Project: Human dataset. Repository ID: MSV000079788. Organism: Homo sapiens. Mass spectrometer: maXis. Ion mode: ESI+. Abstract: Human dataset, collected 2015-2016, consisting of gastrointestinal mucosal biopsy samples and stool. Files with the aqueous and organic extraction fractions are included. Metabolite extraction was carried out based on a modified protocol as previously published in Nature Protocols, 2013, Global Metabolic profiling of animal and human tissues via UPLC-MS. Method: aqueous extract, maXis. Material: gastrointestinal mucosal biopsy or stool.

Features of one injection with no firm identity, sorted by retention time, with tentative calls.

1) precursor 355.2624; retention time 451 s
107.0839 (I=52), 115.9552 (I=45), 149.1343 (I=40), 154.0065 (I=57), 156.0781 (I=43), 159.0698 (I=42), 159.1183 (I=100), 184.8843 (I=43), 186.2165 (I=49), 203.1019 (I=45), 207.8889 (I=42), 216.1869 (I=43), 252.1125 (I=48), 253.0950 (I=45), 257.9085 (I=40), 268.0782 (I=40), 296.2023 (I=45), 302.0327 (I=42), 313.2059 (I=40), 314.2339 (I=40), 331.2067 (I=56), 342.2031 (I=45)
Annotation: Ion formula probably C24H35O2+. Possibly formed in the source. Much of the strong signal is not assigned to this ion.

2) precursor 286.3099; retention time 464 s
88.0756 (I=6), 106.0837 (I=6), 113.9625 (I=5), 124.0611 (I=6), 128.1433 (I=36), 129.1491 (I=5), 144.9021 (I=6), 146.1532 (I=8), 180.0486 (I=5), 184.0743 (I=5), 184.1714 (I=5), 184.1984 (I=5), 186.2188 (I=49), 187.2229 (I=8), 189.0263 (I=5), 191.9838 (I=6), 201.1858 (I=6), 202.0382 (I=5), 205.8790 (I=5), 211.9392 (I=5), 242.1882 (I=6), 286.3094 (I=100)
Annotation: Ion formula probably C18H40NO+.

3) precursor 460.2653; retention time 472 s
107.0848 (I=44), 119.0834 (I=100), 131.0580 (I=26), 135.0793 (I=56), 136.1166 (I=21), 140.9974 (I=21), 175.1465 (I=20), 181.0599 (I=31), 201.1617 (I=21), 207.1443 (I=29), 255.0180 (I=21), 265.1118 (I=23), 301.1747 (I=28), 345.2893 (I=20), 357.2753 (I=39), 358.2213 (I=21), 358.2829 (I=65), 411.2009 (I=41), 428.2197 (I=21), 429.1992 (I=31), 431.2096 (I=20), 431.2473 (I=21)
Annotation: Ion formula C26H38NO6+; adduct and structure open. A better scan would help confirm this.

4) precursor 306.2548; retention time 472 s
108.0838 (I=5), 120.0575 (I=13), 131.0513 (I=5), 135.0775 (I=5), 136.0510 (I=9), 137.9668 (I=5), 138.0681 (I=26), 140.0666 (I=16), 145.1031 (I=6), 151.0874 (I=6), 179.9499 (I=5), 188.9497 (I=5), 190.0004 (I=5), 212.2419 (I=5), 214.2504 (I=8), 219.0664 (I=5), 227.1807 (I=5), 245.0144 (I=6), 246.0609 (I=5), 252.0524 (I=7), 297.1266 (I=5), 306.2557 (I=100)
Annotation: [M]+ of C17H37ClNO; a weak lead is (3-chloro-2-hydroxypropyl)-dodecyl-dimethylazanium, CCCCCCCCCCCC[N+](C)(C)CC(O)CCl or something close to it.

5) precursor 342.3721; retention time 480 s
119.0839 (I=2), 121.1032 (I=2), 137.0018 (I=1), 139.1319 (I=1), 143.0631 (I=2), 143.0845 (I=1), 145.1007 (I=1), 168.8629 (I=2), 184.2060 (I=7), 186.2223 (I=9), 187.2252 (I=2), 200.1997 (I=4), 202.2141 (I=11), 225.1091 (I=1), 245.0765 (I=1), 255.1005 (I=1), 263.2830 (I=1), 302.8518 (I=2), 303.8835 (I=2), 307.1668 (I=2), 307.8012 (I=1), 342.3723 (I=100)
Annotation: Ion formula probably C22H48NO+.

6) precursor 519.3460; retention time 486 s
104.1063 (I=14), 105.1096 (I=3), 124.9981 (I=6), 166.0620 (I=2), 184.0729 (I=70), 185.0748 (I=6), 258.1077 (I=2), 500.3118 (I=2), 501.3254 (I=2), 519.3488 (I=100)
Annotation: Fragments with one fitting formula: 104.1063 C5H14NO+. Often a marker: 104.1063 (choline); isomers are possible. Formula candidates: C26H51N2O6S+, score 0.10. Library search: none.

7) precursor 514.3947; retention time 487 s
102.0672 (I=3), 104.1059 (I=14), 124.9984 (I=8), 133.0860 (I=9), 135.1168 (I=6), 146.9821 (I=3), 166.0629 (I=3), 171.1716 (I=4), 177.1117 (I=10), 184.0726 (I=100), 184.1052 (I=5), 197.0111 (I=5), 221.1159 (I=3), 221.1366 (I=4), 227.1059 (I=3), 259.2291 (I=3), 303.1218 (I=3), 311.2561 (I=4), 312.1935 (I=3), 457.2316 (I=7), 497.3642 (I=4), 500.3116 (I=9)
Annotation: Fragments with one fitting formula: 135.1168 C10H15+, 104.1059 C5H14NO+. No confident formula. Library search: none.

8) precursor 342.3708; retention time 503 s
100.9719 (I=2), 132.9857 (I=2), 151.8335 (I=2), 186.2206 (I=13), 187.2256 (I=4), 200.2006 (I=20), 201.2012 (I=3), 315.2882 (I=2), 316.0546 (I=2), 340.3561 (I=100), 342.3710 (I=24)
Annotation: Ion formula probably C22H48NO+. A better scan would help confirm this.

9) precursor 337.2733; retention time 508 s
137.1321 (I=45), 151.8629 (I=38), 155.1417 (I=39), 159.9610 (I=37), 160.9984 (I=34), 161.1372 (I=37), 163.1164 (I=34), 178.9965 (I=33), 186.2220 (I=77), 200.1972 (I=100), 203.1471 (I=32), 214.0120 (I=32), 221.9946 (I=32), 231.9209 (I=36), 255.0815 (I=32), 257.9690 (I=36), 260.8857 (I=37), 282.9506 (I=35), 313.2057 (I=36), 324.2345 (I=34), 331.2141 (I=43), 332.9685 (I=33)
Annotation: Ion formula probably C21H37O3+. Much of the strong signal is not assigned to this ion.

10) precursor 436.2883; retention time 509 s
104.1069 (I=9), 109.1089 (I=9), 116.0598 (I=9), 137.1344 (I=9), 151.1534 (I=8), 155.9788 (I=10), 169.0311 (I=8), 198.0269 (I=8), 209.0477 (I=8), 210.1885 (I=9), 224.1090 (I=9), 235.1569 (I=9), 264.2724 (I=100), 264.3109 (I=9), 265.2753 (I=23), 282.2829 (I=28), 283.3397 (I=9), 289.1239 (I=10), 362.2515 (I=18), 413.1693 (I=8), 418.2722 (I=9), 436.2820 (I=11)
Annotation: Fragments with one fitting formula: 104.1069 C5H14NO+. No confident formula. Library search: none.

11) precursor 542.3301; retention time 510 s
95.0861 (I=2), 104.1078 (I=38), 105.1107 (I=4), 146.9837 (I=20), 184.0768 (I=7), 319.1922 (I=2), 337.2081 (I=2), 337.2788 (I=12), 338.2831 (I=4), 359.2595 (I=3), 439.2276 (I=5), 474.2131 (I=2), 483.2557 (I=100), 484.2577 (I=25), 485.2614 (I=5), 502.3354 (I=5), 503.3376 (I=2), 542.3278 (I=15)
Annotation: Precursor loses C3H9N to 483.2557. Fragments with one fitting formula: 104.1078 C5H14NO+. Often a marker: 104.1078 (choline); isomers are possible. No confident formula. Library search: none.

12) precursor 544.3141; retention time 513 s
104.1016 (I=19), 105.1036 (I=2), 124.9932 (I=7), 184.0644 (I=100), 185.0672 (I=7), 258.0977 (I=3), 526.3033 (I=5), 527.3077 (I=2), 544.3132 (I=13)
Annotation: Formula candidates: C24H50NO10S+, score 0.12. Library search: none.

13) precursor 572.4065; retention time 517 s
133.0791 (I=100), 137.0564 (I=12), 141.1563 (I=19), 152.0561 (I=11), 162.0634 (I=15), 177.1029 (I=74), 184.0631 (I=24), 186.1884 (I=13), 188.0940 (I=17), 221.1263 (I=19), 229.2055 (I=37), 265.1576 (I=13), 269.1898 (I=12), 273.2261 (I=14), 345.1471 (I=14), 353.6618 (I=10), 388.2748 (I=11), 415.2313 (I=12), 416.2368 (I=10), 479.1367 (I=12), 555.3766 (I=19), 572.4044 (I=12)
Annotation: Precursor loses NH3 to 555.3766. No confident formula. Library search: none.

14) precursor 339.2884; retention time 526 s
61.0168 (I=4), 99.0784 (I=6), 103.0518 (I=5), 135.0937 (I=4), 137.1368 (I=5), 140.1137 (I=4), 155.1427 (I=100) = C10H19O+, 156.1460 (I=28), 159.9811 (I=4), 179.0843 (I=5), 186.2197 (I=46), 187.2223 (I=7), 190.9960 (I=4), 200.0005 (I=4), 200.8785 (I=4), 211.9466 (I=4), 213.9655 (I=4), 246.9410 (I=6), 269.8058 (I=4), 278.1759 (I=4), 279.1481 (I=4), 296.1665 (I=6)
Annotation: Ion formula probably C21H39O3+. Possibly formed in the source. Confidence 0.80.

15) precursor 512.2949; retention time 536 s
98.9793 (I=3), 109.0991 (I=3), 124.9978 (I=12), 155.0116 (I=2), 166.0612 (I=3), 173.0215 (I=2), 177.1093 (I=2), 184.0727 (I=100) = C5H15NO4P+, 185.0739 (I=12), 185.1146 (I=2), 186.0755 (I=3), 271.2624 (I=3), 327.2866 (I=15) = C20H39O3+, 328.2909 (I=3), 339.2900 (I=7) = C21H39O3+, 340.2843 (I=4), 341.2930 (I=2), 429.3180 (I=2), 492.3402 (I=2)
Annotation: Ion formula probably C23H47NO9P+. Likely class: Glycerophospholipids. Confidence 0.73.

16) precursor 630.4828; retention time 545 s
102.0684 (I=10), 117.0904 (I=11) = C6H13O2+, 124.0794 (I=10), 133.0865 (I=100) = C6H13O3+, 134.0899 (I=13), 143.0667 (I=10), 144.0777 (I=14), 146.0950 (I=13), 155.1804 (I=16) = C11H23+, 175.0969 (I=10) = C8H15O4+, 177.1134 (I=55), 178.1151 (I=15), 199.2062 (I=27) = C13H27O+, 210.1206 (I=11), 221.1396 (I=28), 243.2350 (I=22), 265.1640 (I=10) = C12H25O6+, 287.2571 (I=17) = C17H35O3+, 459.2802 (I=22) = C20H43O11+, 613.4527 (I=22) = C31H65O11+ loss of NH3, 614.4603 (I=10), 630.4803 (I=19) = precursor
Annotation: Ion formula probably C31H68NO11+. A better scan would help confirm this. Confidence 0.72.

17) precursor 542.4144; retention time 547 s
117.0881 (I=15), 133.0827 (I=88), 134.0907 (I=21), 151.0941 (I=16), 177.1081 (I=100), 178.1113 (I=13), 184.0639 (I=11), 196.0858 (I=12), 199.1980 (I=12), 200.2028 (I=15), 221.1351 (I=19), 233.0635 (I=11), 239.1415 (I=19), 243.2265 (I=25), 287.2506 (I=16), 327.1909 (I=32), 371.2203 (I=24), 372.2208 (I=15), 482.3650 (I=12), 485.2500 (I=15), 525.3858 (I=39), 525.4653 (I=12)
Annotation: Precursor loses NH3 to 525.3858. No confident formula. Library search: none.

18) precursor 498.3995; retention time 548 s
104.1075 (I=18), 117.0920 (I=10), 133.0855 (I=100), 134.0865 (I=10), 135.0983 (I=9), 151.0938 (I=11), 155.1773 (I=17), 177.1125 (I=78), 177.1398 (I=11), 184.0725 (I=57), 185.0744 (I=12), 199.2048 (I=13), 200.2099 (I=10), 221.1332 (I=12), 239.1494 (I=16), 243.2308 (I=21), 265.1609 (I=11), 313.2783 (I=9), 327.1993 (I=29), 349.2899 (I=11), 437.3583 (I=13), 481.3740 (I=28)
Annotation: Precursor loses NH3 to 481.3740. Fragments with one fitting formula: 117.0920 C6H13O2+, 104.1075 C5H14NO+. Often a marker: 104.1075 (choline); isomers are possible. No confident formula. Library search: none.

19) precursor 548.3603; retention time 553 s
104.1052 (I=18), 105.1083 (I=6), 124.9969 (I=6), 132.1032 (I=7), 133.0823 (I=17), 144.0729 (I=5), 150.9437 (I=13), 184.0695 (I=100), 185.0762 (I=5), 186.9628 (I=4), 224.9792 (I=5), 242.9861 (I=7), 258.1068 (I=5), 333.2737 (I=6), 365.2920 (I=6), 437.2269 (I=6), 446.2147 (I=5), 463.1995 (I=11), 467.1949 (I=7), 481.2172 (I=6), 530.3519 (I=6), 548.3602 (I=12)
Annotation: Ion formula probably C26H54NNaO7P+. The selected precursor is its M+2 isotope peak. Confidence 0.63.

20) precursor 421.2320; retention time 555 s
94.9898 (I=2), 97.1020 (I=2), 112.9993 (I=51), 146.9809 (I=17) = C2H5NaO4P+, 165.0873 (I=2), 168.9586 (I=2), 169.0250 (I=72), 171.0241 (I=2), 182.7796 (I=4), 187.0338 (I=8), 203.0417 (I=5), 204.0406 (I=2), 221.0549 (I=13), 222.0568 (I=2), 239.2356 (I=5) = C16H31O+, 257.2520 (I=3), 285.8635 (I=2), 313.2729 (I=100), 314.2781 (I=5), 321.1434 (I=29) = C12H27NaO6P+, 322.1388 (I=3), 421.2301 (I=27) = precursor
Annotation: Ion formula probably C18H39NaO7P+. Likely class: Organic phosphoric acids and derivatives. Confidence 0.89.

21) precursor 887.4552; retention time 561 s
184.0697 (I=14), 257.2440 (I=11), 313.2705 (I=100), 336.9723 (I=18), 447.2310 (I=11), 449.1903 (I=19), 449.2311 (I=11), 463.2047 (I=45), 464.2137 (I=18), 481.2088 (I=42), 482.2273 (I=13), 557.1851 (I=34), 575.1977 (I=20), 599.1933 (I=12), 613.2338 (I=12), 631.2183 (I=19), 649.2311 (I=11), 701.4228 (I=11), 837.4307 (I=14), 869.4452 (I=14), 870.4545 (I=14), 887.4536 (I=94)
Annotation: Precursor loses H2O to 869.4452. No confident formula. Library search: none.

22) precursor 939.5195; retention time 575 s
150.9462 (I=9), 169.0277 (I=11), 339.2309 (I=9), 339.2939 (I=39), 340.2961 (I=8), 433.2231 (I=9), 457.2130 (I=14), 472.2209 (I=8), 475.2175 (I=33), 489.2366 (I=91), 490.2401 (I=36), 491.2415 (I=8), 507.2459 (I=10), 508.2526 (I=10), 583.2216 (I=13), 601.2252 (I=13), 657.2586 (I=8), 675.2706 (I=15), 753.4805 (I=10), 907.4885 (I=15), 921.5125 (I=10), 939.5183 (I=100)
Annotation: Precursor loses H2O to 921.5125, CH4O to 907.4885. No confident formula. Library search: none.
